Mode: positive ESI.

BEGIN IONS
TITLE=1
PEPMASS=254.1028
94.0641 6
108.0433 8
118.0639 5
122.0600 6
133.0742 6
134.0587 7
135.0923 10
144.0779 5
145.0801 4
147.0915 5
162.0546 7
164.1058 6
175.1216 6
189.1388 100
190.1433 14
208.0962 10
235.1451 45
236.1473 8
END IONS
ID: Fragments with one fitting formula: 147.0915 C9H11N2+, 122.0600 C7H8NO+. Retention time: 159 s.

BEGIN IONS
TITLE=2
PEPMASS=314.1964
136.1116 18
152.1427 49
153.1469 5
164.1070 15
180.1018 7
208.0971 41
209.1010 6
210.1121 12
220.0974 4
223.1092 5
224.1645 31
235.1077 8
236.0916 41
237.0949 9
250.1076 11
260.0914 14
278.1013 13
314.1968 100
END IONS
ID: Ion formula probably C16H28NO5+. The call may need more than this one scan. Retention time: 151 s.

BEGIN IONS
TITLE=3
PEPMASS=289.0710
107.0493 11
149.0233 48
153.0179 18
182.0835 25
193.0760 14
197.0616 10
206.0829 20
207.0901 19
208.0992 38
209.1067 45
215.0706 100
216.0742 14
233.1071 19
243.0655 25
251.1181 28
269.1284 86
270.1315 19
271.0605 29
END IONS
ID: Fragment formulas: 271.0605 C15H11O5+, 215.0706 C13H11O3+, 149.0233 C8H5O3+. Tentatively Dihydrokaempferol, O=C1c2c(O)cc(O)cc2OC(c2ccc(O)cc2)C1O or a related isomer (C15H12O6, [M+H]+). Much of the strong signal is not assigned to this ion. Retention time: 160 s.

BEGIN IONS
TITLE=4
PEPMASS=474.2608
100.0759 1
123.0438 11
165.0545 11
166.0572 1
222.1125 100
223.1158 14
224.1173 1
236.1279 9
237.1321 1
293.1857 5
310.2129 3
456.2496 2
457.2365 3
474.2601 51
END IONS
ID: Peaks explained: 222.1125 C12H16NO3+, 165.0545 C9H9O3+, 123.0438 C7H7O2+. [M+H]+ of C25H35N3O6, probably Di-dihydrocaffeoyl spermidine, O=C(CCc1ccc(O)c(O)c1)NCCCCNCCCNC(=O)CCc1ccc(O)c(O)c1. Class: Phenols. Estimated probability 0.81. Retention time: 162 s.
Chance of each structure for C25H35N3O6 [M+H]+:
- Di-dihydrocaffeoyl spermidine, O=C(CCc1ccc(O)c(O)c1)NCCCCNCCCNC(=O)CCc1ccc(O)c(O)c1 0.81
- NCCCCN(CCCNC(=O)CCc1ccc(O)c(O)c1)C(=O)CCc1ccc(O)c(O)c1 0.06
- NCCCNCCCCN(C(=O)CCc1ccc(O)c(O)c1)C(=O)CCc1ccc(O)c(O)c1 0.03
- NCCCN(CCCCNC(=O)CCc1ccc(O)c(O)c1)C(=O)CCc1ccc(O)c(O)c1 0.03
- not listed 0.07

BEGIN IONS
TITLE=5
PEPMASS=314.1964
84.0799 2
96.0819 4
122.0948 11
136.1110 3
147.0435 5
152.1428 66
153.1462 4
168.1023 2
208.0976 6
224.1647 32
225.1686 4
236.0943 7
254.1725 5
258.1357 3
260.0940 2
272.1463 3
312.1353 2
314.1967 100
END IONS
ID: Ranked ion formulas (unconfirmed): C16H28NO5+, score 0.43. Neutral losses: C6H10O5 to 152.1428. Fragments with one fitting formula: 152.1428 C10H18N+. Retention time: 156 s.

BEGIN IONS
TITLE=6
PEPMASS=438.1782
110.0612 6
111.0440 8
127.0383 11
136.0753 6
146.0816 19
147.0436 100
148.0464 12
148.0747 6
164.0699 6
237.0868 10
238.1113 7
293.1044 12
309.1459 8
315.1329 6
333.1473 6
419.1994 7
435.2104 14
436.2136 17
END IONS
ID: C21H28NO9+; most likely C21H24O9 as [M+NH4]+. No structure assigned. This scan alone may not settle the call. Estimated probability 0.71. Retention time: 164 s.

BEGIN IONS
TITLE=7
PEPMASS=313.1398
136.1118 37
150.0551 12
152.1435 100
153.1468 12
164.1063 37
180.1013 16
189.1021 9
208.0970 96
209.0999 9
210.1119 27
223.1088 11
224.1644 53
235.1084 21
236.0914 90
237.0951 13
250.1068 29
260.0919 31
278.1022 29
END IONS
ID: Fragment formulas: 236.0914 C12H14NO4+, 208.0970 C11H14NO3+, 152.1435 C10H18N+. C14H21N2O6+; most likely C14H20N2O6 as [M+H]+. No structure assigned. Estimated probability 0.73. Retention time: 152 s.

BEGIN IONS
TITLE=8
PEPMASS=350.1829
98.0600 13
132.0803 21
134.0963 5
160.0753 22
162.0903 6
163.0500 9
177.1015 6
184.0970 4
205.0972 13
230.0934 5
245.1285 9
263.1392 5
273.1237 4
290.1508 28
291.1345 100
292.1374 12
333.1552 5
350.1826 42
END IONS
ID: Main product ions: 291.1345 C15H19N2O4+, 290.1508 C15H20N3O3+, 160.0753 C10H10NO+. C16H24N5O4+; most likely C16H23N5O4 as [M+H]+. No structure assigned. Estimated probability 0.81. Retention time: 154 s.

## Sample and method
Organism or sample type: Solanum tuberosum
Mass spectrometer: maXis
Preparation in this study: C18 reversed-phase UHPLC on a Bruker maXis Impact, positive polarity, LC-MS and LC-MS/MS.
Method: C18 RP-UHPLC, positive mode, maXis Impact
Study: Food potato 2018
Repository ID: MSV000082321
